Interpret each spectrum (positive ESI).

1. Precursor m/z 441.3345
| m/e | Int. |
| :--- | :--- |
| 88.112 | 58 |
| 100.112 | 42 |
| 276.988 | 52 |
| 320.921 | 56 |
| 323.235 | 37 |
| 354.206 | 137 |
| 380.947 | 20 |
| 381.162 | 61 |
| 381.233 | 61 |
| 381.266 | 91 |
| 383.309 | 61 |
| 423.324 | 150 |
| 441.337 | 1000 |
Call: Losses from the precursor: H2O to 423.324. By mass alone: 100.112 C6H14N+, 88.112 C5H14N+. RT = 3.4 min

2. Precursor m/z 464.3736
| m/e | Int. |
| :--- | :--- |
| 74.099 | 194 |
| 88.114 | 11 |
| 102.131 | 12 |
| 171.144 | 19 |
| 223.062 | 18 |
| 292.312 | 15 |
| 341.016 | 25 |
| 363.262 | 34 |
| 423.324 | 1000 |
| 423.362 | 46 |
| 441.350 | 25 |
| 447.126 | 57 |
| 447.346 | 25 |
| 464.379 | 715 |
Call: Reads as siloxane background ion. This scan alone may not settle the call. RT = 3.5 min

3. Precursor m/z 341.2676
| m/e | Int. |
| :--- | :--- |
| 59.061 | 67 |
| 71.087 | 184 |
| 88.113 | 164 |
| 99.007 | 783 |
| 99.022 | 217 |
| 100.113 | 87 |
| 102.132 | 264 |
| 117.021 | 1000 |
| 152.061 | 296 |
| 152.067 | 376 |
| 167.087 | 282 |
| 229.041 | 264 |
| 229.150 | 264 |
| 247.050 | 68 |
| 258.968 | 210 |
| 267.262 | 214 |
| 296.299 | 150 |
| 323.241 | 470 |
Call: Ion C20H37O4+, likely [M+H]+ of C20H36O4; structure open. RT = 3.5 min

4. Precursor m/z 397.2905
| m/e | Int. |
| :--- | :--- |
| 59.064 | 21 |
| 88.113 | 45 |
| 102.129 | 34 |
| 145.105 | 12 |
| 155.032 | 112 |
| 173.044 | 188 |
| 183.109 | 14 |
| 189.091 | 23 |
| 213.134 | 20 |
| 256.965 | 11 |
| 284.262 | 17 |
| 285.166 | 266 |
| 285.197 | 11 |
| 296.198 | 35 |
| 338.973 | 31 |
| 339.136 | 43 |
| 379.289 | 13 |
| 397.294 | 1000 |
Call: By mass alone: 102.129 C6H16N+, 88.113 C5H14N+. RT = 3.5 min

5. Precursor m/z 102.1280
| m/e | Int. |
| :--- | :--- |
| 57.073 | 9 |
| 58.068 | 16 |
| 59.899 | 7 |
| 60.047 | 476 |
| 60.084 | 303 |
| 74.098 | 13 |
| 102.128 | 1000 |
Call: Best ion formula, uncertain: C6H16N+. RT = 3.5 min

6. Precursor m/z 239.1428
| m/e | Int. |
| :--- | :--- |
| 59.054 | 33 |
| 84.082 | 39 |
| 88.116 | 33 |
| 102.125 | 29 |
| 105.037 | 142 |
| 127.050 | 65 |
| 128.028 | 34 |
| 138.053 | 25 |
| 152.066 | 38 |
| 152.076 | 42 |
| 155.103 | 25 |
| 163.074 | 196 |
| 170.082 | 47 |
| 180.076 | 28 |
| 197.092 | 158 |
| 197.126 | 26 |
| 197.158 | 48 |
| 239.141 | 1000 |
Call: Not annotated. RT = 3.6 min

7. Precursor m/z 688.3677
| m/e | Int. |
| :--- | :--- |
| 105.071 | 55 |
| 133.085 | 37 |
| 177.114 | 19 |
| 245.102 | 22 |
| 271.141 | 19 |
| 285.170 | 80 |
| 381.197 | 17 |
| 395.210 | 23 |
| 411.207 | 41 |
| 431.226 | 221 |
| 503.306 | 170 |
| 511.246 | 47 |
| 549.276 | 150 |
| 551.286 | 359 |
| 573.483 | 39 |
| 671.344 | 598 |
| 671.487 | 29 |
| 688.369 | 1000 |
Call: Losses from the precursor: NH3 to 671.344. By mass alone: 105.071 C8H9+. Ranked ion formulas (unconfirmed): C29H58N3O13S+ 0.09. RT = 3.6 min

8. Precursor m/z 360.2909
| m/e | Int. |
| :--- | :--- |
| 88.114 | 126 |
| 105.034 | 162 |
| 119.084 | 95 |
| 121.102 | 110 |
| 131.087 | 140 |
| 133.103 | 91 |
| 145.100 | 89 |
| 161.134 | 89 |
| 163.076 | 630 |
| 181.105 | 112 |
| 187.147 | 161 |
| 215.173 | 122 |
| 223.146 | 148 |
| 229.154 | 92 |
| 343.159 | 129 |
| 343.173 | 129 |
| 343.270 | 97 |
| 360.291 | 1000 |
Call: Best ion formula, uncertain: C23H38NO2+. This scan alone may not settle the call. RT = 3.7 min

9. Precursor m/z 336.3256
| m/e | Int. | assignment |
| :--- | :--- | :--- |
| 55.055 | 41 | C4H7+ |
| 81.069 | 57 | C6H9+ |
| 88.114 | 54 |  |
| 95.086 | 56 | C7H11+ |
| 97.107 | 58 |  |
| 100.114 | 71 |  |
| 109.102 | 53 | C8H13+ |
| 121.109 | 42 |  |
| 133.102 | 50 | C10H13+ |
| 149.025 | 144 |  |
| 151.097 | 44 |  |
| 216.051 | 40 |  |
| 275.996 | 36 |  |
| 277.156 | 36 |  |
| 301.288 | 90 |  |
| 319.173 | 39 |  |
| 319.299 | 366 | C22H39O+ (loss of NH3) |
| 336.328 | 1000 | C22H42NO+ (precursor) |
Call: Best ion formula, uncertain: C22H42NO+. RT = 3.8 min

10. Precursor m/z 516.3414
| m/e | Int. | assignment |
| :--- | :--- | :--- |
| 88.110 | 6 |  |
| 125.103 | 13 |  |
| 133.089 | 20 |  |
| 176.992 | 42 | C3H7NaO5P+ |
| 355.304 | 30 |  |
| 365.965 | 6 |  |
| 367.341 | 19 |  |
| 385.351 | 17 |  |
| 415.275 | 12 |  |
| 432.980 | 6 |  |
| 452.402 | 13 |  |
| 455.295 | 31 |  |
| 456.292 | 13 |  |
| 473.303 | 520 | C23H47NaO6P+ (loss of C2H5N) |
| 498.391 | 7 |  |
| 499.337 | 20 |  |
| 516.346 | 1000 | C25H52NNaO6P+ (precursor) |
Call: Probably LPE O-20:1, C25H52NO6P, as [M+Na]+. RT = 3.8 min

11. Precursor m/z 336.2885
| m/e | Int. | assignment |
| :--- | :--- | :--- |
| 121.102 | 97 | C9H13+ |
| 133.102 | 76 | C10H13+ |
| 135.117 | 67 | C10H15+ |
| 147.114 | 143 |  |
| 157.104 | 101 |  |
| 161.095 | 72 |  |
| 161.133 | 94 | C12H17+ |
| 163.147 | 108 |  |
| 171.118 | 77 | C13H15+ |
| 175.148 | 110 | C13H19+ |
| 185.127 | 105 |  |
| 203.179 | 97 | C15H23+ |
| 205.194 | 74 |  |
| 221.157 | 69 |  |
| 269.227 | 198 | C20H29+ (loss of CH9NO2) |
| 287.232 | 185 |  |
| 319.266 | 1000 | C21H35O2+ (loss of NH3) |
| 336.291 | 923 | C21H38NO2+ (precursor) |
Call: Probably FA 20:4 methyl ester, C21H34O2, as [M+NH4]+. RT = 4.0 min

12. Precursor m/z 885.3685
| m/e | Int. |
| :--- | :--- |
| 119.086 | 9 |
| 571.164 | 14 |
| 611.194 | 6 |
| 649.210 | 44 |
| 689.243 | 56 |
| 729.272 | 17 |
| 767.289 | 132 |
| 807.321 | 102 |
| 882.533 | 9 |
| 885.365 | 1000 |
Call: Losses from the precursor: C6H6 to 807.321. By mass alone: 119.086 C9H11+. RT = 4.0 min

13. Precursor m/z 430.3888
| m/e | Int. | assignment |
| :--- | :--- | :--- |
| 55.060 | 8 |  |
| 81.069 | 15 | C6H9+ |
| 98.097 | 17 | C6H12N+ |
| 102.129 | 11 | C6H16N+ |
| 111.046 | 10 | C6H7O2+ |
| 116.108 | 9 | C6H14NO+ |
| 125.101 | 7 |  |
| 156.138 | 31 |  |
| 171.097 | 17 |  |
| 174.150 | 123 | C9H20NO2+ |
| 192.161 | 7 | C9H22NO3+ |
| 297.282 | 127 |  |
| 377.346 | 7 |  |
| 395.366 | 8 |  |
| 412.387 | 12 |  |
| 413.314 | 15 |  |
| 413.364 | 37 | C25H49O4+ (loss of NH3) |
| 430.391 | 1000 | C25H52NO4+ (precursor) |
Call: Ion formula C25H52NO4+; adduct and structure open. Class: Fatty Acyls. This scan alone may not settle the call. RT = 4.0 min

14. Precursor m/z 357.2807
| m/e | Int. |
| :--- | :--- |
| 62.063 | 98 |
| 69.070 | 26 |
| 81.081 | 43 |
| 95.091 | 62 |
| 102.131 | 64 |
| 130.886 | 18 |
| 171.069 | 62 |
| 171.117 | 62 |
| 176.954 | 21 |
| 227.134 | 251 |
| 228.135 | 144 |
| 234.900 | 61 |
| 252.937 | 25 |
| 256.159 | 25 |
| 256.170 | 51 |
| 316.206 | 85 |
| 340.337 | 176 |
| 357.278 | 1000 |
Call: By mass alone: 171.117 C13H15+, 69.070 C5H9+. RT = 4.2 min

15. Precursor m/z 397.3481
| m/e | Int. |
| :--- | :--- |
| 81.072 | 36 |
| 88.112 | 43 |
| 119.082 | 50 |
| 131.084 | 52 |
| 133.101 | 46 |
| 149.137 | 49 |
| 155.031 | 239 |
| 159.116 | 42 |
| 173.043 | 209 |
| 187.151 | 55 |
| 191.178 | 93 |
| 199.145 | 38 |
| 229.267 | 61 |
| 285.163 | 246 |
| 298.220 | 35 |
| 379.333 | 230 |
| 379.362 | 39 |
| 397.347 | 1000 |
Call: By mass alone: 133.101 C10H13+, 88.112 C5H14N+. RT = 4.2 min

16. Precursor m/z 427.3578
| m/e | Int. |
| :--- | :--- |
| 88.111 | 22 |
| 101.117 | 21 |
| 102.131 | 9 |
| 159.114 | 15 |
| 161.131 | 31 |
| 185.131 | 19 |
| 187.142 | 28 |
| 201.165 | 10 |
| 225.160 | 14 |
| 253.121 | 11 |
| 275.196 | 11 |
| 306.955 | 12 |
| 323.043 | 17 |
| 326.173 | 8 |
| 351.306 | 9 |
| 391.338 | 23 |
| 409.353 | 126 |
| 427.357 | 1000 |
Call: Best ion formula, uncertain: C29H47O2+. RT = 4.2 min

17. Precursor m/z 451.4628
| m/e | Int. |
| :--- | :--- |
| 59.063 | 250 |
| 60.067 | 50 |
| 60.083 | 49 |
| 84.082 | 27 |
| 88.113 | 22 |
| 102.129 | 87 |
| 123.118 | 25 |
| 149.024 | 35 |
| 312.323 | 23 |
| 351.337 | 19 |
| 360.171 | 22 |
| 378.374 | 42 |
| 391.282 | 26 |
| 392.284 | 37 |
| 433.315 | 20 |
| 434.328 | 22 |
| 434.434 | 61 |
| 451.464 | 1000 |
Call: Ion C29H59N2O+, likely [M+H]+ of C29H58N2O; structure open. RT = 4.3 min

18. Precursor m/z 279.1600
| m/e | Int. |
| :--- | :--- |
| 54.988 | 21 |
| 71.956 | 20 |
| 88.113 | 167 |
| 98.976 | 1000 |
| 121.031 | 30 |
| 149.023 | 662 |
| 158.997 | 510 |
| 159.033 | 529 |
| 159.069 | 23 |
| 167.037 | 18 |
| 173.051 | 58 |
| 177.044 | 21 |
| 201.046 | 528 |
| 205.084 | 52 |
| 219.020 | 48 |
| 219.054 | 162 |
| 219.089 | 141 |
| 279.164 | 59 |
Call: Likely calcium adduct ion: CaC10H27N2O4+. RT = 4.3 min

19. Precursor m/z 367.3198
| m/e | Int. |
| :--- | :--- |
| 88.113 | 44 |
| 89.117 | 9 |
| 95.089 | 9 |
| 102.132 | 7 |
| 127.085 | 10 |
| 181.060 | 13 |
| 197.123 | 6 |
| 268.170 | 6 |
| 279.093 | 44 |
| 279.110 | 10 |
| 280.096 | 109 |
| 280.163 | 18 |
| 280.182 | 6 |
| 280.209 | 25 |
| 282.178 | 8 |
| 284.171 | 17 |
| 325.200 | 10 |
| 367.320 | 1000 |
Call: By mass alone: 88.113 C5H14N+. RT = 4.3 min

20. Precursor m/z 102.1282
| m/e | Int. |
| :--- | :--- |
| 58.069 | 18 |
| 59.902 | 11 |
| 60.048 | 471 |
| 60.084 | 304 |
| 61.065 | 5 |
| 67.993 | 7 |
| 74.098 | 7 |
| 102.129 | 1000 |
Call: Best ion formula, uncertain: C6H16N+. RT = 4.5 min

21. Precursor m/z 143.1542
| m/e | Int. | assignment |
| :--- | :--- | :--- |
| 59.063 | 110 |  |
| 60.047 | 8 |  |
| 60.053 | 5 |  |
| 71.061 | 5 |  |
| 84.082 | 78 | C5H10N+ (loss of C3H9N) |
| 101.108 | 151 | C5H13N2+ (loss of C3H6) |
| 102.093 | 44 |  |
| 125.107 | 13 |  |
| 143.154 | 1000 | C8H19N2+ (precursor) |
Call: Ion C8H19N2+, likely [M+H]+ of C8H18N2; structure open. Class: Organonitrogen compounds. RT = 4.5 min.
Ranked candidates for C8H18N2 [M+H]+: N,N'-di(propan-2-yl)ethene-1,2-diamine, CC(C)NC=CNC(C)C, p=0.06; N,N'-di(propan-2-yl)ethanimidamide, CC(=NC(C)C)NC(C)C, p=0.06; none of these, p=0.88

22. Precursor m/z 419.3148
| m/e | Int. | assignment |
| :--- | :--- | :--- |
| 57.071 | 54 | C4H9+ |
| 71.088 | 91 |  |
| 85.103 | 138 |  |
| 89.117 | 32 |  |
| 121.025 | 26 |  |
| 127.149 | 141 | C9H19+ |
| 149.024 | 567 | C8H5O3+ |
| 167.033 | 87 |  |
| 238.907 | 30 |  |
| 254.986 | 23 |  |
| 275.165 | 196 | C17H23O3+ |
| 279.165 | 27 |  |
| 293.182 | 217 |  |
| 318.184 | 26 |  |
| 332.263 | 35 |  |
| 359.001 | 18 |  |
| 360.329 | 18 |  |
| 419.317 | 1000 | C26H43O4+ (precursor) |
Call: Best ion formula, uncertain: C26H43O4+. Another ion of the same compound would help confirm this. RT = 4.5 min

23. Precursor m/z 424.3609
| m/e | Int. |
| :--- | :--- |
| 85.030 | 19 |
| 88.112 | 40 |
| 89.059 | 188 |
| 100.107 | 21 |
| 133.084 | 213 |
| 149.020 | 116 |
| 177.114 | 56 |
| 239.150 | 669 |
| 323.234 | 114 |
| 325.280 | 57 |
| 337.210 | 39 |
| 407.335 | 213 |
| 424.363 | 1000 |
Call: Losses from the precursor: NH3 to 407.335. By mass alone: 89.059 C4H9O2+, 88.112 C5H14N+. Possible markers: 89.059 (polyethylene glycol unit). RT = 4.5 min

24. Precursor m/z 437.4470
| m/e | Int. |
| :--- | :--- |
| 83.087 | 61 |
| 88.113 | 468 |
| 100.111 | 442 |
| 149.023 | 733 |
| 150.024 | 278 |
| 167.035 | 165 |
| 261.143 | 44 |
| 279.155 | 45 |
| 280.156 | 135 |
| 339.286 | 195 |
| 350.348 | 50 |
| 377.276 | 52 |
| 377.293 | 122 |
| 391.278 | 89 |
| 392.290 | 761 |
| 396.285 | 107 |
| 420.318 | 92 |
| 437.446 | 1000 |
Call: Ion formula C28H57N2O+; adduct and structure open. This scan alone may not settle the call. RT = 4.5 min

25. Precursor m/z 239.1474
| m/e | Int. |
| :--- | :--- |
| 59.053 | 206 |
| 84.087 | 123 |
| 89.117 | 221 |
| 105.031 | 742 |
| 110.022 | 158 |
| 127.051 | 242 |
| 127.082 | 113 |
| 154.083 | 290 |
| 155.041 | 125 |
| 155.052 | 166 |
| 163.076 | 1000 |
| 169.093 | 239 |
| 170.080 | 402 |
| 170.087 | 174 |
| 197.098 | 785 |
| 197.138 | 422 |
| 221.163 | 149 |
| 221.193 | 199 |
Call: Losses from the precursor: C2H2O to 197.138. RT = 4.6 min

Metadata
Organism or sample type: Mus musculus
Study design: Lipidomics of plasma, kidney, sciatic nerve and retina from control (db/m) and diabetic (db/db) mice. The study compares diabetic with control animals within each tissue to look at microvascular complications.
Genotype: db/m
Material: sciatic nerve
Health: control
Enos background: +/+
Title: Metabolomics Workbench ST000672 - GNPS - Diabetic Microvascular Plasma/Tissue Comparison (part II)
